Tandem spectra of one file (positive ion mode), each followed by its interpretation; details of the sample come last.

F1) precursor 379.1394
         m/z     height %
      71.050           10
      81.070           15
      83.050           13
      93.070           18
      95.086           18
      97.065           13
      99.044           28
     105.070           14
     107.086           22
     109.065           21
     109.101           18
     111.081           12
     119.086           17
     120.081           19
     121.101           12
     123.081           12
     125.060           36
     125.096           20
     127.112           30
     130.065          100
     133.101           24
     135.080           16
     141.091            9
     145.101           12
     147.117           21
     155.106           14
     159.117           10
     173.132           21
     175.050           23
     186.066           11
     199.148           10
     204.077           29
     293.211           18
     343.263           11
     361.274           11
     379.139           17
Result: Likely Des-n-methylthaxtomin c, O=C1NC(Cc2c[nH]c3cccc([N+](=O)[O-])c23)C(=O)NC1Cc1ccccc1 or a close isomer (C20H18N4O4, [M+H]+). This scan alone may not settle the call. It comes off at 9.6 min.
Structure candidates for C20H18N4O4 [M+H]+, most likely first: Des-n-methylthaxtomin c, O=C1NC(Cc2c[nH]c3cccc([N+](=O)[O-])c23)C(=O)NC1Cc1ccccc1: 72% | not listed: 28%
Peaks: 71.050 C4H7O+ | 81.070 C6H9+ | 83.050 C5H7O+ | 93.070 C7H9+ | 95.086 C7H11+ | 97.065 C6H9O+ | 99.044 C5H7O2+ | 105.070 C8H9+ | 107.086 C8H11+ | 109.065 C7H9O+ | 109.101 C8H13+ | 111.081 C7H11O+ | 119.086 C9H11+ | 120.081 C8H10N+ | 121.101 C9H13+ | 123.081 C8H11O+ | 125.060 C7H9O2+ | 125.096 C8H13O+ | 130.065 C9H8N+ | 133.101 C10H13+ | 135.080 C9H11O+ | 141.091 C8H13O2+ | 145.101 C11H13+ | 159.117 C12H15+ | 175.050 C9H7N2O2+ | 186.066 C10H8N3O+ | 204.077 C10H10N3O2+ | 379.139 C20H19N4O4+ precursor

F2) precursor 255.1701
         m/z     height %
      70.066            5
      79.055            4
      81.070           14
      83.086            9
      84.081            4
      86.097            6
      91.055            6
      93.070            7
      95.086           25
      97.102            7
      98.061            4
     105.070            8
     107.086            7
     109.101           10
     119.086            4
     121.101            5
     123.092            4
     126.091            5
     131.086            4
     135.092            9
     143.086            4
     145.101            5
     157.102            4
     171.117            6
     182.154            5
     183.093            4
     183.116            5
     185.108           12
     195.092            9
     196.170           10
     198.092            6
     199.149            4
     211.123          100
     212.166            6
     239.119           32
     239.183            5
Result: Fragments with one fitting formula: 145.101 C11H13+, 135.092 C8H11N2+, 109.101 C8H13+, 107.086 C8H11+, 105.070 C8H9+, 97.102 C7H13+, 95.086 C7H11+, 93.070 C7H9+, 91.055 C7H7+, 86.097 C5H12N+, 83.086 C6H11+. It comes off at 9.6 min.

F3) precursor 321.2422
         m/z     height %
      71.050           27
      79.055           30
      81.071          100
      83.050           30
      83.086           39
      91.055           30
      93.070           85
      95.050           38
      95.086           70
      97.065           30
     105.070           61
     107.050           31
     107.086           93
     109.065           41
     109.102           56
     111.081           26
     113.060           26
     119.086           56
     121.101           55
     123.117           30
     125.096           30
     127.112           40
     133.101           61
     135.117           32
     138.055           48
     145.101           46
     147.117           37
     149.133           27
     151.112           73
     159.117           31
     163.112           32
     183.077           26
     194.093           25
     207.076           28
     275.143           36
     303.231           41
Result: Ion C20H33O3+, likely [M+H]+ of C20H32O3; structure open. It comes off at 9.7 min.
Peaks: 71.050 C4H7O+ | 79.055 C6H7+ | 81.071 C6H9+ | 83.050 C5H7O+ | 83.086 C6H11+ | 91.055 C7H7+ | 93.070 C7H9+ | 95.050 C6H7O+ | 95.086 C7H11+ | 97.065 C6H9O+ | 105.070 C8H9+ | 107.050 C7H7O+ | 107.086 C8H11+ | 109.065 C7H9O+ | 109.102 C8H13+ | 111.081 C7H11O+ | 113.060 C6H9O2+ | 119.086 C9H11+ | 121.101 C9H13+ | 123.117 C9H15+ | 125.096 C8H13O+ | 127.112 C8H15O+ | 133.101 C10H13+ | 135.117 C10H15+ | 145.101 C11H13+ | 147.117 C11H15+ | 149.133 C11H17+ | 151.112 C10H15O+ | 159.117 C12H15+ | 163.112 C11H15O+

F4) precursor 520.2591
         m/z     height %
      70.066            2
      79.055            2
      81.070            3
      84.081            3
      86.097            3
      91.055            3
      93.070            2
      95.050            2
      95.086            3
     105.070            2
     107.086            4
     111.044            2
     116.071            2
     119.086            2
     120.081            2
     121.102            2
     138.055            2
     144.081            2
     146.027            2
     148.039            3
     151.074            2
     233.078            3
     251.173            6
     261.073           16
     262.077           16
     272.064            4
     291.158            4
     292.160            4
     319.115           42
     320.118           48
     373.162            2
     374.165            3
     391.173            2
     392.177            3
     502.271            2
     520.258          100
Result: Fragments with one fitting formula: 107.086 C8H11+, 95.086 C7H11+, 91.055 C7H7+, 86.097 C5H12N+, 81.070 C6H9+. It comes off at 9.7 min.

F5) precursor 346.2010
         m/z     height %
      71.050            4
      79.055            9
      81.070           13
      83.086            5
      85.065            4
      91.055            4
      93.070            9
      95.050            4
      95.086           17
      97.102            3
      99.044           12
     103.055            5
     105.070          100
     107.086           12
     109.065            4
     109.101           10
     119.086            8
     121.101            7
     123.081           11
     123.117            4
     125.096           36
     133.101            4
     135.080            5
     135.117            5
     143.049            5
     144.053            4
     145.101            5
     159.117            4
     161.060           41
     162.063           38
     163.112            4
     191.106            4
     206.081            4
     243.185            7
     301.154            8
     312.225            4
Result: Best ion formula, uncertain: C20H28NO4+. It comes off at 9.7 min.
Peaks: 79.055 C6H7+ | 81.070 C6H9+ | 83.086 C6H11+ | 85.065 C5H9O+ | 93.070 C7H9+ | 95.086 C7H11+ | 99.044 C5H7O2+ | 103.055 C8H7+ | 105.070 C8H9+ | 107.086 C8H11+ | 109.101 C8H13+ | 119.086 C9H11+ | 121.101 C9H13+ | 123.081 C8H11O+ | 123.117 C9H15+ | 125.096 C8H13O+ | 133.101 C10H13+ | 135.080 C9H11O+ | 135.117 C10H15+ | 143.049 C10H7O+ | 145.101 C11H13+ | 161.060 C10H9O2+ | 191.106 C12H15O2+

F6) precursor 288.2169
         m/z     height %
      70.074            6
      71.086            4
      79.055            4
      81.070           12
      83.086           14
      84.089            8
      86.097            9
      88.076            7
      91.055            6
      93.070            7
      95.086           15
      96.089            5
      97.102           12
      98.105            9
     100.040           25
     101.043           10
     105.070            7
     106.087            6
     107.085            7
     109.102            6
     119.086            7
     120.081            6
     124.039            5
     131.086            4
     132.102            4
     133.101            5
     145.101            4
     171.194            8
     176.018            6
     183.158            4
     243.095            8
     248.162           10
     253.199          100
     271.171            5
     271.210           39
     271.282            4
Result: Best ion formula, uncertain: C15H30NO4+. Much of the strong signal is not assigned to this ion. It comes off at 9.7 min.

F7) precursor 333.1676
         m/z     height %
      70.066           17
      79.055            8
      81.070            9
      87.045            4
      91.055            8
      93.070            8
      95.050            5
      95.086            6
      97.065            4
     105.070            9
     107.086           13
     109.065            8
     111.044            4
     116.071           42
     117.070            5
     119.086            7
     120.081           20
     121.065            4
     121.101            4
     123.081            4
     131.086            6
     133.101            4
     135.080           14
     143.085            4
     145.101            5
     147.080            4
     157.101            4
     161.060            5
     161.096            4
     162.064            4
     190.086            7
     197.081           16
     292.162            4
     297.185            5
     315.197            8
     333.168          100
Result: Fragments with one fitting formula: 157.101 C12H13+, 145.101 C11H13+, 143.085 C11H11+, 135.080 C9H11O+, 133.101 C10H13+, 131.086 C10H11+, 123.081 C8H11O+, 121.101 C9H13+, 121.065 C8H9O+, 120.081 C8H10N+, 119.086 C9H11+, 117.070 C9H9+, 116.071 C5H10NO2+, 111.044 C6H7O2+, 109.065 C7H9O+, 107.086 C8H11+, 105.070 C8H9+, 97.065 C6H9O+, 95.086 C7H11+, 95.050 C6H7O+, 93.070 C7H9+, 91.055 C7H7+, 87.045 C4H7O2+, 81.070 C6H9+. Commonly read as 120.081 (phenylalanine immonium), 91.055 (benzyl or tropylium), though other structures fit. It comes off at 9.7 min.

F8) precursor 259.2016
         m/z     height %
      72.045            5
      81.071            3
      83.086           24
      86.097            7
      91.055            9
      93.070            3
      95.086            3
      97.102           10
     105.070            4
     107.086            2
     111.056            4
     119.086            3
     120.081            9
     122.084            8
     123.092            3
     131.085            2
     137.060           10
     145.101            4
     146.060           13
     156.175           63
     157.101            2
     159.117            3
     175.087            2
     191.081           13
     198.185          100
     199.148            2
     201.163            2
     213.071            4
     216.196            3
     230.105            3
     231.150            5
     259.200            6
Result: Ion C13H27N2O3+, likely [M+H]+ of C13H26N2O3; structure open. It comes off at 9.7 min.
Peaks: 72.045 C3H6NO+ | 83.086 C6H11+ | 86.097 C5H12N+ | 91.055 C7H7+ | 97.102 C7H13+ | 105.070 C8H9+ | 111.056 C5H7N2O+ | 120.081 C8H10N+ | 137.060 C8H9O2+ | 156.175 C10H22N+ | 198.185 C12H24NO+ (CH3NO2 lost) | 259.200 C13H27N2O3+ precursor

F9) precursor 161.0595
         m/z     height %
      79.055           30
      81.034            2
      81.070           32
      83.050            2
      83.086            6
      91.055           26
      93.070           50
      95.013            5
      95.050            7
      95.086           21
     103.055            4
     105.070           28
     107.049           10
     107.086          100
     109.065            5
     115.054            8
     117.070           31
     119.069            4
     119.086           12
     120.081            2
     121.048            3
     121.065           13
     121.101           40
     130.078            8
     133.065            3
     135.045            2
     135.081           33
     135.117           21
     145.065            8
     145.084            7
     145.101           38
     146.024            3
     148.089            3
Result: Composition C10H9O2+; not identified further. Much of the strong signal is not assigned to this ion. It comes off at 9.7 min.

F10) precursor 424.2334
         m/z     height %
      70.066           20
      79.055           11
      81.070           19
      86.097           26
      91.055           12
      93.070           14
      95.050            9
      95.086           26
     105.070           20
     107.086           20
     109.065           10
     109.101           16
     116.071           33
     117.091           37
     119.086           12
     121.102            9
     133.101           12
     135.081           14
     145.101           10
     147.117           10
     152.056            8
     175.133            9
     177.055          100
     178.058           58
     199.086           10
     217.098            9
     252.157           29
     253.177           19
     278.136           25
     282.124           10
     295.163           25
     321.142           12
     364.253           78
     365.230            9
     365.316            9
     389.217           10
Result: Fragments with one fitting formula: 147.117 C11H15+, 145.101 C11H13+, 135.081 C9H11O+, 133.101 C10H13+, 121.102 C9H13+, 119.086 C9H11+, 117.091 C6H13O2+, 116.071 C5H10NO2+, 109.101 C8H13+, 109.065 C7H9O+, 107.086 C8H11+, 105.070 C8H9+, 95.086 C7H11+, 95.050 C6H7O+, 93.070 C7H9+, 91.055 C7H7+, 86.097 C5H12N+, 79.055 C6H7+. Commonly read as 86.097 (leucine or isoleucine immonium), though other structures fit. It comes off at 9.7 min.

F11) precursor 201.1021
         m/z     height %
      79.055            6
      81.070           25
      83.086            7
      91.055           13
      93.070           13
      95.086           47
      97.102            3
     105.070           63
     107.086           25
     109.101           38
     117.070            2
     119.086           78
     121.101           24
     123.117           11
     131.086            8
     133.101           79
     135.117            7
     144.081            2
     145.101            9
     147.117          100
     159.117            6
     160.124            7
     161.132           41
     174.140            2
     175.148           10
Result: Best ion formula, uncertain: C12H13N2O+. This ion alone may not settle the call. It comes off at 9.8 min.
Peaks: 79.055 C6H7+ | 81.070 C6H9+ | 91.055 C7H7+ | 93.070 C7H9+ | 105.070 C8H9+ (C4H4N2O lost) | 107.086 C8H11+ (C4H2N2O lost) | 119.086 C9H11+ (C3H2N2O lost) | 131.086 C10H11+ (C2H2N2O lost) | 133.101 C10H13+ (C2N2O lost) | 145.101 C11H13+ (CN2O lost)

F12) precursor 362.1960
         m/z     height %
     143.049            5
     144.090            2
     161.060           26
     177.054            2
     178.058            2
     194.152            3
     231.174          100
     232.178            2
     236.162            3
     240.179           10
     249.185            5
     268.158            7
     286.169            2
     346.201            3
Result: Best ion formula, uncertain: C20H28NO5+. This ion alone may not settle the call. It comes off at 9.8 min.
Peaks: 143.049 C10H7O+ | 161.060 C10H9O2+ | 231.174 C16H23O+ | 249.185 C16H25O2+

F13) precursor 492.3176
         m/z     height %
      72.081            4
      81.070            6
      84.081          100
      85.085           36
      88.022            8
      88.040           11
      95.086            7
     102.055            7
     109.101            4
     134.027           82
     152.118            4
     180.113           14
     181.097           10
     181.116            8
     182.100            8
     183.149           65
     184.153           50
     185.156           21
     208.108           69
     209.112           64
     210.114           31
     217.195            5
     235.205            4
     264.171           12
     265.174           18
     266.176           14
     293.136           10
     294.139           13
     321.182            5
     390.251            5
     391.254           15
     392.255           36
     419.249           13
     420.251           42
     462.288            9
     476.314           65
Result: Fragments with one fitting formula: 102.055 C4H8NO2+, 95.086 C7H11+, 88.040 C3H6NO2+, 84.081 C5H10N+, 81.070 C6H9+. Commonly read as 84.081 (lysine or pipecolate immonium), though other structures fit. It comes off at 9.8 min.

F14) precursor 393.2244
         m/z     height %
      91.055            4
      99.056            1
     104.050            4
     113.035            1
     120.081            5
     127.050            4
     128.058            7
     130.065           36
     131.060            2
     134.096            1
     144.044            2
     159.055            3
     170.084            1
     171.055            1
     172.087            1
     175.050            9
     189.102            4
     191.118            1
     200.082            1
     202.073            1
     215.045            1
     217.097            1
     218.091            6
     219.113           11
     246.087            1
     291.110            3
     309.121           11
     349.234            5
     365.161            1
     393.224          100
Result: Losses from the precursor: CO2 to 349.234. Fragments with one fitting formula: 159.055 C9H7N2O+, 130.065 C9H8N+, 127.050 C5H7N2O2+, 120.081 C8H10N+, 104.050 C7H6N+, 91.055 C7H7+. Commonly read as 130.065 (indole methylene), though other structures fit. It comes off at 9.8 min.

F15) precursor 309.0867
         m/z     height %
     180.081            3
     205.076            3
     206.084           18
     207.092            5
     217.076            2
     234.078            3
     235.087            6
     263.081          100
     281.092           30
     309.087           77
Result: Likely Flazin, O=C(O)c1cc2c([nH]c3ccccc32)c(-c2ccc(CO)o2)n1 (C17H12N2O4, [M+H]+). It comes off at 9.8 min.
Structure candidates for C17H12N2O4 [M+H]+, most likely first: Flazin, O=C(O)c1cc2c([nH]c3ccccc32)c(-c2ccc(CO)o2)n1: 81% | not listed: 19%
Peaks: 206.084 C14H10N2+• | 207.092 C14H11N2+ | 235.087 C15H11N2O+ (C2H2O3 lost) | 263.081 C16H11N2O2+ (CH2O2 lost) | 281.092 C16H13N2O3+ (CO lost) | 309.087 C17H13N2O4+ precursor

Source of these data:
Sample origin: Streptomyces scabies
Acquired on: Q Exactive
Genotype: wild type
Extract: methanol
Medium: MYM
Title: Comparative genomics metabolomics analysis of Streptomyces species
